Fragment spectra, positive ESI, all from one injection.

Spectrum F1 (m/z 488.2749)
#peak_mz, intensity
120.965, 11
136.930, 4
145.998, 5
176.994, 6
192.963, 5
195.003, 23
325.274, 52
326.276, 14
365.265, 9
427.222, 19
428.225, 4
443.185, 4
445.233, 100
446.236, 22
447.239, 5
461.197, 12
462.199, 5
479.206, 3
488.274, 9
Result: A weak lead: LPE 17:1, C22H44NO7P, [M+Na]+. It comes off at 6.4 min.
Annotated peaks: 488.274 C22H44NNaO7P+ (precursor); 445.233 C20H39NaO7P+ (loss of C2H5N); 427.222 C20H37NaO6P+ (loss of C2H7NO); 365.265 C20H38NaO4+; 325.274 C20H37O3+; 195.003 C3H9NaO6P+; 145.998 C2H6NNaO3P+

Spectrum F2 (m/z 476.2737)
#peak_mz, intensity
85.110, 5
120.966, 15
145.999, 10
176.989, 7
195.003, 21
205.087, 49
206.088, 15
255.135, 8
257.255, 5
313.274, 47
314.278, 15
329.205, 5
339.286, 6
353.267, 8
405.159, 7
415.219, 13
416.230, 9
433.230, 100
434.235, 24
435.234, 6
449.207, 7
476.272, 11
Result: A weak lead: LPE 16:0, C21H44NO7P, [M+Na]+. It comes off at 6.5 min.
Annotated peaks: 476.272 C21H44NNaO7P+ (precursor); 433.230 C19H39NaO7P+ (loss of C2H5N); 353.267 C19H38NaO4+; 339.286 C19H40NaO3+; 313.274 C19H37O3+; 195.003 C3H9NaO6P+; 145.999 C4H5NO3P+

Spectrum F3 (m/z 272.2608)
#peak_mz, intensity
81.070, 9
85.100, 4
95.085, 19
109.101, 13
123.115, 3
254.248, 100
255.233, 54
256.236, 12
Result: Mass differences fit NH3 to 255.233. No confident formula. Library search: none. It comes off at 6.7 min.

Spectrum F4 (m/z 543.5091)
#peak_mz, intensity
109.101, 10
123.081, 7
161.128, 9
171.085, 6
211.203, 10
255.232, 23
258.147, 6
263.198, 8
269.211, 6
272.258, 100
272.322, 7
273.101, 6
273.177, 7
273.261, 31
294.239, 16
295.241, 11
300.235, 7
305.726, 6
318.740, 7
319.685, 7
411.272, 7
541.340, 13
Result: Tentative composition C32H67N2O4+. It comes off at 6.8 min.
Annotated peaks: 295.241 C22H31+; 272.258 C16H34NO2+; 269.211 C16H29O3+; 255.232 C16H31O2+; 161.128 C7H17N2O2+; 123.081 C8H11O+; 109.101 C8H13+

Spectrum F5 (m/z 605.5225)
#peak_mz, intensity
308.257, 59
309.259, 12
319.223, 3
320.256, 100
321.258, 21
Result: Tentative formulas, best first: C37H69N2O4+ (score 0.10, explains 94%). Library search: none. It comes off at 7.1 min.

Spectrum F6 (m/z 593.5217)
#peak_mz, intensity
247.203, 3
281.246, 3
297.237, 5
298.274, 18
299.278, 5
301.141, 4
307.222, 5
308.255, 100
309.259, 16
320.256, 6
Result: [2M+Na]+ of C17H35NO2; a weak lead is Pentadecanoyl Ethanolamide, CCCCCCCCCCCCCCC(=O)NCCO or something close to it. This ion alone may not settle the call. It comes off at 7.1 min.
Annotated peaks: 308.255 C17H35NNaO2+; 298.274 C18H36NO2+

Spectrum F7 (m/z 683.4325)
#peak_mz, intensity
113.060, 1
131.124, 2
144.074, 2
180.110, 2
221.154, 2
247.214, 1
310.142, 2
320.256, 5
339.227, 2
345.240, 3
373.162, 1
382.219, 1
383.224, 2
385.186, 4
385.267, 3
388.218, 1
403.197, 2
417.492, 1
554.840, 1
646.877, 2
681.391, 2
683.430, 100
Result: Tentative composition C35H64NaO11+. This ion alone may not settle the call. It comes off at 7.2 min.

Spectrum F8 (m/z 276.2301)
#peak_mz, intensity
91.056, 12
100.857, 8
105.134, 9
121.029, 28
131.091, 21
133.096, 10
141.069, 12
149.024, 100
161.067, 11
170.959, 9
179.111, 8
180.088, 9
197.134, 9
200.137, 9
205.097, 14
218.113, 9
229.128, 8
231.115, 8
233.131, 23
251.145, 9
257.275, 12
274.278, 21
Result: No confident formula. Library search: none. It comes off at 7.3 min.

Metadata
The study covers: Staphylococcus aureus, Staphylococcus haemolyticus, Acinetobacter pittii, Pantoea conspicua
Mass spectrometer: maXis
Material: bacterial isolate extract
Method: C18 reversed phase, positive mode, maXis Impact
Extract: 50% methanol
Dataset: Metabolome vs Metagenome Project
